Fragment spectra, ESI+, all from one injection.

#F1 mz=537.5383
282.280 | 100 [C18H36NO+]; 299.306 | 23 [C18H39N2O+]; 283.283 | 20; 281.296 | 16; 300.308 | 5; 537.534 | 5 [C34H69N2O2+ precursor]; 284.290 | 4
ID: Tentatively N-[2-(hexadecanoylamino)ethyl]hexadecanamide, CCCCCCCCCCCCCCCC(=O)NCCNC(=O)CCCCCCCCCCCCCCC or a related isomer (C34H68N2O2, [M+H]+). RT = 12.0 min.
Candidates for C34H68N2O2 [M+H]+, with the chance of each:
- N-[2-(hexadecanoylamino)ethyl]hexadecanamide, CCCCCCCCCCCCCCCC(=O)NCCNC(=O)CCCCCCCCCCCCCCC: 68%
- other: 32%

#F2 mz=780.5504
780.550 | 100 [C42H80NNaO8P+ precursor]; 146.982 | 76 [C2H5NaO4P+]; 721.479 | 63 [C39H71NaO8P+ (C3H9N lost)]; 597.488 | 58 [C39H65O4+ (C3H15NNaO4P lost)]; 184.074 | 26; 575.501 | 25; 722.487 | 25 [C39H72NaO8P+•]; 598.490 | 22; 576.503 | 9; 164.990 | 8
ID: Ion C42H80NNaO8P+, likely [M+Na]+ of C42H80NO8P; structure open. Class: Glycerophospholipids. RT = 13.0 min

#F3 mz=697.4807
599.503 | 100 [C39H67O4+ (H3PO4 lost)]; 600.509 | 47; 597.486 | 46 [C39H65O4+ (H5O4P lost)]; 575.500 | 34 [C37H67O4+ (C2H3O4P lost)]; 695.462 | 25; 337.274 | 23 [C21H37O3+]; 263.238 | 22; 598.486 | 19; 576.503 | 16; 120.966 | 12
ID: Ion C39H70O8P+, likely [M+H]+ of C39H69O8P; structure open. RT = 13.0 min

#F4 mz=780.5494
780.554 | 100 [C42H80NNaO8P+ precursor]; 146.981 | 79 [C2H5NaO4P+]; 721.477 | 71 [C39H71NaO8P+ (C3H9N lost)]; 597.486 | 67; 722.482 | 39 [C39H72NaO8P+•]; 599.505 | 37 [C39H67O4+ (C3H13NNaO4P lost)]; 575.504 | 36 [C37H67O4+]; 337.168 | 31; 598.491 | 28; 184.072 | 19 [C9H12O4+•]
ID: Ion C42H80NNaO8P+, likely [M+Na]+ of C42H80NO8P; structure open. RT = 11.7 min

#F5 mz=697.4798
599.503 | 100 [C39H67O4+ (H3PO4 lost)]; 600.512 | 41 [C39H68O4+•]; 575.506 | 33; 597.486 | 30 [C39H65O4+ (H5O4P lost)]; 337.272 | 25 [C21H37O3+]; 695.464 | 17; 263.240 | 17; 576.509 | 17 [C37H68O4+•]; 598.488 | 12; 601.516 | 11
ID: Ion C39H70O8P+, likely [M+H]+ of C39H69O8P; structure open. RT = 12.1 min

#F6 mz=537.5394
282.279 | 100 [C18H36NO+]; 283.283 | 24; 299.307 | 21 [C18H39N2O+]; 281.297 | 11; 300.310 | 6; 298.275 | 5 [C18H36NO2+]; 534.560 | 5; 157.103 | 5; 280.264 | 4 [C18H34NO+]; 284.290 | 4
ID: Tentatively N-[2-(hexadecanoylamino)ethyl]hexadecanamide, CCCCCCCCCCCCCCCC(=O)NCCNC(=O)CCCCCCCCCCCCCCC or a related isomer (C34H68N2O2, [M+H]+). Class: Fatty Acyls. RT = 11.9 min.
Candidates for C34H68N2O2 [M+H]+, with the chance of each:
- N-[2-(hexadecanoylamino)ethyl]hexadecanamide, CCCCCCCCCCCCCCCC(=O)NCCNC(=O)CCCCCCCCCCCCCCC: 37%
- other: 63%

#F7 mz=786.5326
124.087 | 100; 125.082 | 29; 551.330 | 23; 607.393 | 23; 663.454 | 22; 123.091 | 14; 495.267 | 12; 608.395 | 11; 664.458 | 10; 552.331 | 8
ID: Low-mass fragments fit 124.087 C6H10N3+, 123.091 C7H11N2+. RT = 11.8 min

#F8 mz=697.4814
599.503 | 100 [C39H67O4+ (H3PO4 lost)]; 600.506 | 44; 597.484 | 34 [C39H65O4+ (H5O4P lost)]; 263.237 | 20 [C18H31O+]; 575.502 | 18 [C37H67O4+ (C2H3O4P lost)]; 598.491 | 17; 337.275 | 14; 120.966 | 11; 601.508 | 10; 695.465 | 10
ID: Ion C39H70O8P+, likely [M+H]+ of C39H69O8P; structure open. RT = 12.1 min

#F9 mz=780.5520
780.552 | 100 [C42H80NNaO8P+ precursor]; 146.982 | 90 [C2H5NaO4P+]; 721.478 | 70 [C39H71NaO8P+ (C3H9N lost)]; 597.488 | 51 [C39H65O4+ (C3H15NNaO4P lost)]; 184.074 | 36; 575.502 | 32; 599.500 | 28 [C37H68NaO4+ (C5H12NO4P lost)]; 337.170 | 25; 722.476 | 23; 598.488 | 21
ID: Ion C42H80NNaO8P+, likely [M+Na]+ of C42H80NO8P; structure open. Class: Glycerophospholipids. RT = 11.7 min

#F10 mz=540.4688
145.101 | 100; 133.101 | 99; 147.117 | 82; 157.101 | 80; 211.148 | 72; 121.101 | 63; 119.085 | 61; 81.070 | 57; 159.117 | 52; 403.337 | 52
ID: Low-mass fragments fit 159.117 C12H15+, 157.101 C12H13+, 147.117 C11H15+, 145.101 C11H13+, 133.101 C10H13+, 121.101 C9H13+, 119.085 C9H11+, 81.070 C6H9+. RT = 12.9 min

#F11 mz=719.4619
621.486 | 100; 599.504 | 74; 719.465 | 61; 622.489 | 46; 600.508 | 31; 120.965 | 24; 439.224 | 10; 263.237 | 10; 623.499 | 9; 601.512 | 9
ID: Ion C39H69NaO8P+, likely [M+Na]+ of C39H69O8P; structure open. RT = 12.5 min

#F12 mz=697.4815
599.505 | 100 [C39H67O4+ (H3PO4 lost)]; 600.507 | 42; 263.239 | 19; 337.275 | 17; 601.515 | 10; 597.485 | 8 [C39H65O4+ (H5O4P lost)]; 95.085 | 7 [C7H11+]; 575.504 | 7 [C37H67O4+ (C2H3O4P lost)]; 155.008 | 6; 245.226 | 6 [C18H29+]
ID: Tentatively the lipid PA 36:4 (C39H69O8P, [M+H]+). A better scan would help confirm this. RT = 13.2 min

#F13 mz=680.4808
551.329 | 100 [C34H48O4P+ (C8H19N lost)]; 495.268 | 80; 607.390 | 76 [C38H56O4P+ (C4H11N lost)]; 663.453 | 58 [C42H64O4P+ (NH3 lost)]; 608.395 | 41; 496.266 | 27; 552.324 | 24 [C33H47NO4P+ (C9H20 lost)]; 439.203 | 16 [C26H32O4P+]; 664.450 | 16 [C41H63NO4P+ (CH4 lost)]; 665.453 | 11
ID: Best ion formula, uncertain: C42H67NO4P+. Class: Organic phosphoric acids and derivatives. RT = 11.8 min

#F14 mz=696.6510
678.640 | 100 [C43H84NO4+ (H2O lost)]; 280.264 | 61 [C18H34NO+]; 262.253 | 58 [C18H32N+]; 597.483 | 56; 679.647 | 53; 575.504 | 47; 298.275 | 39 [C18H36NO2+]; 660.630 | 33 [C43H82NO3+ (2 H2O lost)]; 263.241 | 24; 696.653 | 23 [C43H86NO5+ precursor]
ID: Ion C43H86NO5+, likely [M+H]+ of C43H85NO5; structure open. Class: Sphingolipids. RT = 11.3 min

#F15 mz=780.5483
780.553 | 100 [C42H80NNaO8P+ precursor]; 146.981 | 66 [C2H5NaO4P+]; 721.476 | 64 [C39H71NaO8P+ (C3H9N lost)]; 597.486 | 59; 575.505 | 34; 722.485 | 25 [C39H72NaO8P+•]; 598.488 | 16; 184.071 | 14; 576.504 | 13; 164.991 | 7 [C2H7NaO5P+]
ID: Ion C42H80NNaO8P+, likely [M+Na]+ of C42H80NO8P; structure open. Class: Glycerophospholipids. RT = 13.0 min

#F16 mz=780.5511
780.551 | 100 [C42H80NNaO8P+ precursor]; 146.981 | 80 [C2H5NaO4P+]; 721.477 | 65 [C39H71NaO8P+ (C3H9N lost)]; 597.486 | 62; 575.503 | 30; 722.481 | 29; 598.489 | 27; 184.073 | 19; 576.508 | 12; 723.486 | 8
ID: Ion C42H80NNaO8P+, likely [M+Na]+ of C42H80NO8P; structure open. RT = 13.2 min

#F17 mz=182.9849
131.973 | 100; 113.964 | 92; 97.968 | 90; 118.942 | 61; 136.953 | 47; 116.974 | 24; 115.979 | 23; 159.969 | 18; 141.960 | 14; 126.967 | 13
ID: Reads as inorganic or metal-containing ion. RT = 13.5 min

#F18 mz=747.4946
148.997 | 100 [C2H7NaO4P+]; 747.495 | 80 [C41H73NaO8P+ precursor]; 621.487 | 69; 599.505 | 31 [C39H67O4+ (C2H6NaO4P lost)]; 622.489 | 28; 467.251 | 19 [C23H41NaO6P+]; 744.156 | 15; 744.497 | 15; 600.493 | 8; 263.232 | 7
ID: Ion C41H73NaO8P+, likely [M+Na]+ of C41H73O8P; structure open. RT = 12.7 min.
Candidates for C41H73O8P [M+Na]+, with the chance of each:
- CCCCCC=CCC=CCCCCCCCC(=O)OCC(COP(=O)(O)OCC)OC(=O)CCCCCCCC=CCC=CCCCCC: 11%
- CCCCCC=CCC=CCC=CCC=CCCCC(=O)OC(COC(=O)CCCCCCCCCCCCCCC)COP(=O)(O)OCC: 9%
- other: 80%

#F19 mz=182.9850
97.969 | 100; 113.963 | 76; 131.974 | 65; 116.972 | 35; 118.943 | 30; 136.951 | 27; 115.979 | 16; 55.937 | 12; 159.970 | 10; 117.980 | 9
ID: Reads as inorganic or metal-containing ion. RT = 13.4 min

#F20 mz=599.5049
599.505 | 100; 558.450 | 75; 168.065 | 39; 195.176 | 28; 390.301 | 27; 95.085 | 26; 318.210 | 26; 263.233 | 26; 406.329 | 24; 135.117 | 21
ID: Best ion formula, uncertain: C39H67O4+. Some main peaks are unassigned, so the spectrum may be mixed. RT = 11.2 min

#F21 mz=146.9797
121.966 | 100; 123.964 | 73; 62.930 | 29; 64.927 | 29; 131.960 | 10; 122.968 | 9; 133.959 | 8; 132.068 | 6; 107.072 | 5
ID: Reads as inorganic or metal-containing ion. RT = 13.1 min

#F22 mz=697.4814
599.503 | 100 [C39H67O4+ (H3PO4 lost)]; 600.506 | 47; 263.237 | 22 [C18H31O+]; 575.503 | 22 [C37H67O4+ (C2H3O4P lost)]; 597.486 | 19 [C39H65O4+ (H5O4P lost)]; 337.274 | 18 [C21H37O3+]; 695.461 | 13; 601.513 | 11; 598.491 | 9; 95.086 | 7 [C7H11+]
ID: Ion C39H70O8P+, likely [M+H]+ of C39H69O8P; structure open. Class: Glycerophospholipids. RT = 13.1 min

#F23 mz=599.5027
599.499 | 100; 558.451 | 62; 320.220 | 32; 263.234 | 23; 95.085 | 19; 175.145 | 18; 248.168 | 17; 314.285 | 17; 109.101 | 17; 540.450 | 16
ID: Low-mass fragments fit 109.101 C8H13+, 95.085 C7H11+. RT = 11.2 min

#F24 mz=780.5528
780.547 | 100 [C42H80NNaO8P+ precursor]; 146.982 | 72 [C2H5NaO4P+]; 597.487 | 62; 721.478 | 60 [C39H71NaO8P+ (C3H9N lost)]; 575.503 | 32; 722.487 | 28 [C39H72NaO8P+•]; 184.074 | 25; 598.494 | 25; 337.165 | 19; 599.498 | 15 [C37H68NaO4+ (C5H12NO4P lost)]
ID: Ion C42H80NNaO8P+, likely [M+Na]+ of C42H80NO8P; structure open. RT = 11.9 min

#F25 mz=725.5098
599.505 | 100 [C39H67O4+ (C2H7O4P lost)]; 600.509 | 36; 263.237 | 26 [C18H31O+]; 337.275 | 13; 601.507 | 11; 183.042 | 11 [C5H12O5P+]; 149.137 | 7; 93.071 | 5 [C7H9+]
ID: Ion C41H74O8P+, likely [M+H]+ of C41H73O8P; structure open. RT = 12.2 min.
Candidates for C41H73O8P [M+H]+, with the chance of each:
- CCCCCC=CCC=CCCCCCCCC(=O)OCC(COP(=O)(O)OCC)OC(=O)CCCCCCCC=CCC=CCCCCC: 30%
- CCC=CCC=CCC=CCCCCCCCCCC(=O)OC(COC(=O)CCCCCCCC=CCCCCCC)COP(=O)(O)OCC: 9%
- other: 61%

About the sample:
Source given for the study: food metagenome
Acquired on: maXis
Method: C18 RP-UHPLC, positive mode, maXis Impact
Extract: ethanol
Material: Carrot_juice
Title: GFOP - Food - Plate8 normalLQ
MassIVE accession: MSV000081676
